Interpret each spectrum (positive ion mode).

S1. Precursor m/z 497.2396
199.1478, 307 <C15H19+>
233.0364, 165
239.1783, 320
257.1895, 853 <C18H25O+>
285.1812, 279
286.1905, 169
303.1954, 999 <C19H27O3+>
304.1995, 342
321.2068, 483 <C19H29O4+>
322.2030, 182
Assignment: Ion formula C25H37O10+; adduct and structure open. A better scan would help confirm this. tR 248 s.

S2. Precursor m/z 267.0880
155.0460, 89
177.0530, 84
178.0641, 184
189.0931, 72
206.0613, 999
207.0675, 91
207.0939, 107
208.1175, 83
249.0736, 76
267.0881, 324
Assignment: Tentative composition C14H11N4O2+. tR 251 s.

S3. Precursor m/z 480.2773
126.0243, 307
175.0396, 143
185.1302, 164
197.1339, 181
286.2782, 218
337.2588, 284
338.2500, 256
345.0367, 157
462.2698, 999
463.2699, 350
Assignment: Tentative composition C26H42NO5S+. tR 266 s.

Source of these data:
Organism or sample type: Homo sapiens
Acquired on: maXis 4G
Preparation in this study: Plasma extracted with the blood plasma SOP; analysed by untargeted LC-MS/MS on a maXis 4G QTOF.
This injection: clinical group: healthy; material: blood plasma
Dataset: Nobel twin study blood plasma
